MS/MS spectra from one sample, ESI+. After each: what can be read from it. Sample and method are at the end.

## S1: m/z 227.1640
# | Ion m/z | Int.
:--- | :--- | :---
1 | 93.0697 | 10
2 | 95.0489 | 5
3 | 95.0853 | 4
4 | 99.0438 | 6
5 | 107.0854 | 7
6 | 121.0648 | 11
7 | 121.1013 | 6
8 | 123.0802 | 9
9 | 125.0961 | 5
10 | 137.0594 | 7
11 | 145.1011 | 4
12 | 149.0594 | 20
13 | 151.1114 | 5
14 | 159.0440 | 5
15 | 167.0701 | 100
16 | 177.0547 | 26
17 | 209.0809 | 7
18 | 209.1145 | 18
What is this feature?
Composition C13H23O3+; not identified further. This scan alone may not settle the call. Much of the strong signal is not assigned to this ion. Retention 2.6 min.

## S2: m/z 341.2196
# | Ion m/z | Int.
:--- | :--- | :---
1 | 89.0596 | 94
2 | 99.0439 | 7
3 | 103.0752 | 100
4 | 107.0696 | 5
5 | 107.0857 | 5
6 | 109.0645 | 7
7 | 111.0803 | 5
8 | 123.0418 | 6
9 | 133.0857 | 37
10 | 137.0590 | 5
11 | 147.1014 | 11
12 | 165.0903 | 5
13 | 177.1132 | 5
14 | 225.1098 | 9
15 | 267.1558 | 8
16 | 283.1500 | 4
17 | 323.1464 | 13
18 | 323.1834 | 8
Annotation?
Small ions: 147.1014 C7H15O3+, 133.0857 C6H13O3+, 109.0645 C7H9O+, 107.0857 C8H11+, 103.0752 C5H11O2+, 99.0439 C5H7O2+, 89.0596 C4H9O2+. Possible markers: 133.0857 (polyethylene glycol unit), 89.0596 (polyethylene glycol unit). Retention 2.6 min.

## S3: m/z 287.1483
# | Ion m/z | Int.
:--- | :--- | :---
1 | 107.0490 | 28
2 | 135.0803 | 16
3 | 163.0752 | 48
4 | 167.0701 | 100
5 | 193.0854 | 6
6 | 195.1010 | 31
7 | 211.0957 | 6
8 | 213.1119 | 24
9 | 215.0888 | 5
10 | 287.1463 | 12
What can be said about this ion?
Tentatively COc1cc(CCCO)cc(OC)c1OC(CO)CO (C14H22O6, [M+H]+). Class: Benzene and substituted derivatives. Estimated probability 0.67. Retention 2.7 min.
Possible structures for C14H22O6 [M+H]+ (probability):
  COc1cc(CCCO)cc(OC)c1OC(CO)CO, p=0.67
  other, p=0.33
Peak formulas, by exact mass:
  287.1463 C14H23O6+ precursor
  213.1119 C11H17O4+
  211.0957 C11H15O4+
  195.1010 C11H15O3+
  193.0854 C11H13O3+
  167.0701 C9H11O3+
  135.0803 C9H11O+
  107.0490 C7H7O+

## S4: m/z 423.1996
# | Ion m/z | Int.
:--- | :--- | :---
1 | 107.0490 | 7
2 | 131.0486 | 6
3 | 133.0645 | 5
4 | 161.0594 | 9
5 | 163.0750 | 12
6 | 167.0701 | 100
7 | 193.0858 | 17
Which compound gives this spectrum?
Tentatively 5,5'-Dimethoxysecoisolariciresinol, COc1cc(CC(CO)C(CO)Cc2cc(OC)c(O)c(OC)c2)cc(OC)c1O (C22H30O8, [M+H]+). Class: Dibenzylbutane lignans. Estimated probability 0.56. Retention 3.0 min.
Possible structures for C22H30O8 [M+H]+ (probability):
  5,5'-Dimethoxysecoisolariciresinol, COc1cc(CC(CO)C(CO)Cc2cc(OC)c(O)c(OC)c2)cc(OC)c1O, p=0.56
  COc1cc(CC(O)C(O)CC(O)CCc2cc(OC)c(O)c(OC)c2)ccc1O, p=0.04
  other, p=0.40
Peak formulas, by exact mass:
  193.0858 C11H13O3+
  167.0701 C9H11O3+
  163.0750 C10H11O2+
  161.0594 C10H9O2+
  133.0645 C9H9O+
  131.0486 C9H7O+
  107.0490 C7H7O+

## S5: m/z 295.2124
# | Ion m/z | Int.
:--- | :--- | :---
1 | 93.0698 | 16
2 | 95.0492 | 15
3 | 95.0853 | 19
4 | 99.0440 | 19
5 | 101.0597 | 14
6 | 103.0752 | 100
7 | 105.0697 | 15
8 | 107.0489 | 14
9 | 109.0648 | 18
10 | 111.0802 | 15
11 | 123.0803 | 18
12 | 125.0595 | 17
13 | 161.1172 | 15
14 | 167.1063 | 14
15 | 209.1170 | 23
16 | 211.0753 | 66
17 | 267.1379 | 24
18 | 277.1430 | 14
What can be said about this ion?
Ion formula probably C14H31O6+. This scan alone may not settle the call. Estimated probability 0.69. Retention 3.1 min.
Peak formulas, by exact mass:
  161.1172 C8H17O3+
  125.0595 C7H9O2+
  123.0803 C8H11O+
  111.0802 C7H11O+
  109.0648 C7H9O+
  107.0489 C7H7O+
  105.0697 C8H9+
  103.0752 C5H11O2+
  101.0597 C5H9O2+
  99.0440 C5H7O2+
  95.0853 C7H11+
  95.0492 C6H7O+
  93.0698 C7H9+

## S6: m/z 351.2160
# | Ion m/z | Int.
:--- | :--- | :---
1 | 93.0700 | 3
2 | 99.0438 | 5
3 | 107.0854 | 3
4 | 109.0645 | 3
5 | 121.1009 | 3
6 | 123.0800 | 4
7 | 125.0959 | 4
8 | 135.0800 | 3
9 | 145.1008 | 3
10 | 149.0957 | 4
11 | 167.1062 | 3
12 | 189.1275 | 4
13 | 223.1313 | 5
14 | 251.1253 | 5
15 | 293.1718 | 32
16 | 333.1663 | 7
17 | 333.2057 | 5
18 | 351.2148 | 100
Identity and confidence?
Composition C20H31O5+; not identified further. This scan alone may not settle the call. Retention 3.2 min.

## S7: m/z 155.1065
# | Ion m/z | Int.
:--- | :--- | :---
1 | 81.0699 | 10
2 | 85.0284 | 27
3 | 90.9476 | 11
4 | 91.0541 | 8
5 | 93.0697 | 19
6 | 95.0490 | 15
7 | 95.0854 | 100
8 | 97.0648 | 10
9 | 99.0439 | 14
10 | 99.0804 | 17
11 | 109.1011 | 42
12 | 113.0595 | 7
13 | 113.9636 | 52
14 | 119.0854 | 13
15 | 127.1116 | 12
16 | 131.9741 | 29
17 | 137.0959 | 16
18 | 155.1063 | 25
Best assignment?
C9H15O2+; most likely C9H14O2 as [M+H]+. No structure assigned. Estimated probability 0.85. Retention 3.2 min.
Possible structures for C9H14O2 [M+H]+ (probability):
  4-Oxo-2-nonenal, CCCCCC(=O)C=CC=O, p=0.08
  5-pentyl-3H-furan-2-one, CCCCCC1=CCC(=O)O1, p=0.08
  2-propan-2-ylcyclohexane-1,4-dione, CC(C)C1CC(=O)CCC1=O, p=0.03
  other, p=0.81
Peak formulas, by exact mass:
  155.1063 C9H15O2+ precursor
  137.0959 C9H13O+
  127.1116 C8H15O+
  119.0854 C9H11+
  113.0595 C6H9O2+
  109.1011 C8H13+
  99.0804 C6H11O+
  99.0439 C5H7O2+
  97.0648 C6H9O+
  95.0854 C7H11+
  95.0490 C6H7O+
  93.0697 C7H9+
  91.0541 C7H7+
  85.0284 C4H5O2+
  81.0699 C6H9+

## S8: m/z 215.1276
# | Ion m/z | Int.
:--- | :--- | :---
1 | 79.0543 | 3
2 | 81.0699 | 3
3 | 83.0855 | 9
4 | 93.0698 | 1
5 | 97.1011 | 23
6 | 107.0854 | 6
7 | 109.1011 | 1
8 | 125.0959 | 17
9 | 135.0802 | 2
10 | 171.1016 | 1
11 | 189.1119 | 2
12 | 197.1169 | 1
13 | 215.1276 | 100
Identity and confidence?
Tentatively Ethylene azelate, O=C1CCCCCCCC(=O)OCCO1 (C11H18O4, [M+H]+). Estimated probability 0.52. Retention 3.2 min.
Possible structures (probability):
  Ethylene azelate, O=C1CCCCCCCC(=O)OCCO1 as [M+H]+, p=0.52
  9-(2-hydroxyethoxy)-9-oxononanoic acid, O=C(O)CCCCCCCC(=O)OCCO as [M+H-H2O]+ (in silico), p=0.05
  other, p=0.43
Peak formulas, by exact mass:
  215.1276 C11H19O4+ precursor
  197.1169 C11H17O3+
  189.1119 C9H17O4+
  171.1016 C9H15O3+
  135.0802 C9H11O+
  125.0959 C8H13O+
  109.1011 C8H13+
  107.0854 C8H11+
  97.1011 C7H13+
  93.0698 C7H9+
  83.0855 C6H11+
  81.0699 C6H9+
  79.0543 C6H7+

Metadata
Organism listed for the study: Homo sapiens
MS platform: Q Exactive
Study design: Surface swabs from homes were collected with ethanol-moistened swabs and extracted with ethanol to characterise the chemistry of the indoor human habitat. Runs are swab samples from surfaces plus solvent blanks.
Setting: house
Extract: ethanol
Material: surface swab
Title: Homechem LCMS data
